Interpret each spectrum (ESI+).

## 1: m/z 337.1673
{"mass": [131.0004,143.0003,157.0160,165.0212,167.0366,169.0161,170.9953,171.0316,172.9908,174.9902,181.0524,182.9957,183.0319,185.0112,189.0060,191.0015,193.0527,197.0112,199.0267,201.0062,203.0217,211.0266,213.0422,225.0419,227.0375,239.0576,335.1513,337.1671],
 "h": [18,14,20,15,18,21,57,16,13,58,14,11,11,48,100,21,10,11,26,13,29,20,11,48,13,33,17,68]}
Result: Reads as metal adduct ion. (p = 0.88). Retention time: 397 s.

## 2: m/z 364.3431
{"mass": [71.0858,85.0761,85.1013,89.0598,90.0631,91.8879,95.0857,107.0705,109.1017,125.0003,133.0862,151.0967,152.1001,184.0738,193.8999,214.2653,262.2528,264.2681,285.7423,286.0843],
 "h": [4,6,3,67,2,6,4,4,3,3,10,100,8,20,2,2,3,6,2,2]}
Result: [M+NH4]+ of C20H42O4; a weak lead is 2-[2-(2-tetradecoxyethoxy)ethoxy]ethanol, CCCCCCCCCCCCCCOCCOCCOCCO or something close to it. Likely class: Organooxygen compounds. (p = 0.57). Retention time: 396 s.
Peak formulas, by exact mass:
- 264.2681 C18H34N+
- 151.0967 C6H15O4+
- 107.0705 C4H11O3+
Ranked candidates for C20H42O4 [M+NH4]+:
- 0.57 2-[2-(2-tetradecoxyethoxy)ethoxy]ethanol, CCCCCCCCCCCCCCOCCOCCOCCO
- 0.43 other

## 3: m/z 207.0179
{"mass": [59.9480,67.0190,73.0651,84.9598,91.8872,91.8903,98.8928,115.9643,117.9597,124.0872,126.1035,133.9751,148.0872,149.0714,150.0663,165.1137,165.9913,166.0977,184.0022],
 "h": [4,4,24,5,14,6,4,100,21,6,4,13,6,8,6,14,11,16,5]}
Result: No annotation. Retention time: 402 s.

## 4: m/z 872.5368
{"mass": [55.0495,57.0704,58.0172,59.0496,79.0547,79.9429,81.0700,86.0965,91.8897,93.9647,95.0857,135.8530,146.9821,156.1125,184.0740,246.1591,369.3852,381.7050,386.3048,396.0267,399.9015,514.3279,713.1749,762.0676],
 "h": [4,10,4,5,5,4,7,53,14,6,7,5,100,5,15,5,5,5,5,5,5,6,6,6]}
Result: Tentative composition C43H79NNaO15+. This ion alone may not settle the call. Much of the strong signal is not assigned to this ion. Retention time: 395 s.

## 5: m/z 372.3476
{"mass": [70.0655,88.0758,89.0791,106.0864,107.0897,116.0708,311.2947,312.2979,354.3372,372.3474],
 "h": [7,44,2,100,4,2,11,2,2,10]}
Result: [M+H]+ of C22H45NO3; probably N,N-bis(2-hydroxyethyl)octadecanamide, CCCCCCCCCCCCCCCCCC(=O)N(CCO)CCO or a near isomer. Likely class: Fatty Acyls. (p = 0.77). Retention time: 395 s.
Peak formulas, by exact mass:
- 372.3474 precursor
- 311.2947 C20H39O2+
- 106.0864 C4H12NO2+
- 88.0758 C4H10NO+
- 70.0655 C4H8N+
Ranked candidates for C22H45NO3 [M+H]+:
- 0.77 N,N-bis(2-hydroxyethyl)octadecanamide, CCCCCCCCCCCCCCCCCC(=O)N(CCO)CCO
- 0.23 other

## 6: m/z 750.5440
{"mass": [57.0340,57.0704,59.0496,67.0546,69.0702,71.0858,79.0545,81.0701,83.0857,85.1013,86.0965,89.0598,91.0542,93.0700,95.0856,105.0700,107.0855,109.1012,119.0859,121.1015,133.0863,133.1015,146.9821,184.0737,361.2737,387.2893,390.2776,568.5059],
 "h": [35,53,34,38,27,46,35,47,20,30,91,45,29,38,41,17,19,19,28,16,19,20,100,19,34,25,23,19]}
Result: Composition C43H77NO7P+; not identified further. Likely class: Glycerophospholipids. (p = 0.92). Retention time: 396 s.
Peak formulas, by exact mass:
- 390.2776 C20H41NO4P+
- 387.2893 C25H39O3+
- 361.2737 C23H37O3+
- 184.0737 C5H15NO4P+
- 133.1015 C10H13+
- 121.1015 C9H13+
- 119.0859 C9H11+
- 109.1012 C8H13+
- 107.0855 C8H11+
- 105.0700 C8H9+
- 95.0856 C7H11+
- 93.0700 C7H9+
- 91.0542 C7H7+
- 86.0965 C5H12N+
- 85.1013 C6H13+
- 83.0857 C6H11+
- 81.0701 C6H9+
- 79.0545 C6H7+
- 71.0858 C5H11+
- 69.0702 C5H9+
- 67.0546 C5H7+
- 59.0496 C3H7O+
- 57.0704 C4H9+
- 57.0340 C3H5O+

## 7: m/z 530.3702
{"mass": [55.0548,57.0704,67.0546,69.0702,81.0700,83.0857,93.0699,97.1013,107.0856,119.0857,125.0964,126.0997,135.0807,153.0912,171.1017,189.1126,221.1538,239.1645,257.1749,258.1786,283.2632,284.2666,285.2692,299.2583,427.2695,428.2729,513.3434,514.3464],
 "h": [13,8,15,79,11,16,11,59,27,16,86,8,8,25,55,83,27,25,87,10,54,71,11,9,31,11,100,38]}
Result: Neutral losses: NH3 to 513.3434. By mass alone: 171.1017 C9H15O3+, 135.0807 C9H11O+, 125.0964 C8H13O+, 119.0857 C9H11+, 107.0856 C8H11+, 97.1013 C7H13+, 93.0699 C7H9+, 83.0857 C6H11+, 81.0700 C6H9+, 69.0702 C5H9+, 67.0546 C5H7+, 57.0704 C4H9+, 55.0548 C4H7+. Candidate ion formulas, none certain: C28H52NO8+ (score 0.43, explains 89%). Retention time: 397 s.

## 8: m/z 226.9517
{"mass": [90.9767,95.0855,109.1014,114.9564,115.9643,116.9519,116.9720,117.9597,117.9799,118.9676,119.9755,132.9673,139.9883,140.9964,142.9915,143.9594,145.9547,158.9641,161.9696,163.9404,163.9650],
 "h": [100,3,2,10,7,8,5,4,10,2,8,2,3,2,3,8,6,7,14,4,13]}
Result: Reads as inorganic or metal-containing ion. (p = 0.80). Retention time: 399 s.

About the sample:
Organism: Homo sapiens
MS platform: Q Exactive
Study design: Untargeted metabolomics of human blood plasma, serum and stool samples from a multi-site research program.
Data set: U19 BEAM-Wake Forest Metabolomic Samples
Keywords: Serum, Plasma, Fecal
